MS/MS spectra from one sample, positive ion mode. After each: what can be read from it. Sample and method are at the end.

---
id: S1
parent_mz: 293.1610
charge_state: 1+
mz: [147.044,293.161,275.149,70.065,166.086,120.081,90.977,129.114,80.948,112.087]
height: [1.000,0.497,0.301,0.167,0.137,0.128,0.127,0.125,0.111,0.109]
Ion C14H21N4O3+, likely [M+H]+ of C14H20N4O3; structure open. Estimated probability 0.77. Elutes at 2.0 min.
Structure candidates for C14H20N4O3 [M+H]+, most likely first: N=C(N)NCC(O)CCNC(=O)C=Cc1ccc(O)cc1 44%; NC(N)=NCCC(O)CNC(=O)C=Cc1ccc(O)cc1 9%; not listed 47%
Annotated peaks: 293.161 C14H21N4O3+ precursor; 275.149 C14H19N4O2+; 166.086 C9H12NO2+; 147.044 C9H7O2+; 129.114 C5H13N4+; 120.081 C8H10N+; 112.087 C5H10N3+; 70.065 C4H8N+

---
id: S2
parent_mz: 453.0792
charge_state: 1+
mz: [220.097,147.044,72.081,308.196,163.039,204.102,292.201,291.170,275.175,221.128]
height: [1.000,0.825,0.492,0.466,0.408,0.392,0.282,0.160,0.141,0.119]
Tentative composition C21H18NaO10+. Another ion of the same compound would help confirm this. Some main peaks are unassigned, so the spectrum may be mixed. Elutes at 2.7 min.

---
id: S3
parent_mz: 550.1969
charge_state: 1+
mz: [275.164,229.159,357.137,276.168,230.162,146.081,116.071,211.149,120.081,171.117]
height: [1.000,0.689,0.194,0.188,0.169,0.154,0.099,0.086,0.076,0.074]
Low-mass fragments fit 171.117 C13H15+, 146.081 C6H12NO3+, 120.081 C8H10N+, 116.071 C5H10NO2+. Elutes at 3.1 min.

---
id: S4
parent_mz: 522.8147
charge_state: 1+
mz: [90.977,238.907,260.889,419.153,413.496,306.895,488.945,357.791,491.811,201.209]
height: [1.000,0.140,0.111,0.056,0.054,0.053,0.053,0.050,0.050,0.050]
Likely inorganic or metal-containing ion. Estimated probability 0.80. Elutes at 8.3 min.

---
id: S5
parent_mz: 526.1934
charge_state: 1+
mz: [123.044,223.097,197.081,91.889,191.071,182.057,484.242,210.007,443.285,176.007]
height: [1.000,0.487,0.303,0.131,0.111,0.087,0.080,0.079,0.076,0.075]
Ion C24H32NO12+, likely [M+NH4]+ of C24H28O12; structure open. Class: Isoflavonoids. Estimated probability 0.90. Elutes at 3.4 min.
Annotated peaks: 223.097 C12H15O4+; 197.081 C10H13O4+; 191.071 C11H11O3+; 123.044 C7H7O2+

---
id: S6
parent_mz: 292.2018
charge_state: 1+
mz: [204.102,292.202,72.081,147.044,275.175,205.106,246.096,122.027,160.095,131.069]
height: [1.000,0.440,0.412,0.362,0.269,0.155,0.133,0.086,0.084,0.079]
Ion C16H26N3O2+, likely [M+H]+ of C16H25N3O2; structure open. Estimated probability 0.80. Elutes at 2.8 min.
Structure candidates for C16H25N3O2 [M+H]+, most likely first: NCCCCNCCCNC(=O)C=Cc1ccc(O)cc1 (in silico) 10%; p-Coumaroyl spermidine, NCCCNCCCCNC(=O)C=Cc1ccc(O)cc1 8%; NCCCCNCCCNC(=O)C=Cc1cccc(O)c1 (in silico) 4%; not listed 78%
Annotated peaks: 292.202 C16H26N3O2+ precursor; 275.175 C16H23N2O2+; 204.102 C12H14NO2+; 147.044 C9H7O2+; 72.081 C4H10N+

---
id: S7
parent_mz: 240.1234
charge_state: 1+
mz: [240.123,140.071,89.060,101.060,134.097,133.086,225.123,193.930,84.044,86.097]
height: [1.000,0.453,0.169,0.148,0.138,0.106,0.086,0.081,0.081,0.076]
Tentative composition C12H18NO4+. Estimated probability 0.55. Elutes at 1.2 min.
Annotated peaks: 240.123 C12H18NO4+ precursor; 140.071 C7H10NO2+; 134.097 C9H12N+; 133.086 C6H13O3+; 101.060 C5H9O2+; 89.060 C4H9O2+; 86.097 C5H12N+; 84.044 C4H6NO+

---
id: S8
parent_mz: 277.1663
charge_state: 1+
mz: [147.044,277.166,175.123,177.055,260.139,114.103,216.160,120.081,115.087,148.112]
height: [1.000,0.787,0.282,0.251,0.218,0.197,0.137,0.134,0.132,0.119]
[M+H]+ of C14H20N4O2; probably Coumaroyl agmatine, NC(N)=NCCCCNC(=O)C=Cc1ccc(O)cc1 or a near isomer. Class: Cinnamic acids and derivatives. Estimated probability 0.81. Elutes at 2.3 min.
Structure candidates for C14H20N4O2 [M+H]+, most likely first: Coumaroyl agmatine, NC(N)=NCCCCNC(=O)C=Cc1ccc(O)cc1 48%; not listed 52%
Annotated peaks: 277.166 C14H21N4O2+ precursor; 260.139 C14H18N3O2+; 175.123 C11H15N2+; 148.112 C10H14N+; 147.044 C9H7O2+; 120.081 C8H10N+; 115.087 C5H11N2O+; 114.103 C5H12N3+

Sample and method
Sample origin: Mus musculus
MS platform: Q Exactive
Sample: material: feces; treatment: mono-colonized with Campylobacter jejuni
Title: Mono-Colonized GF Reporter Mice
Repository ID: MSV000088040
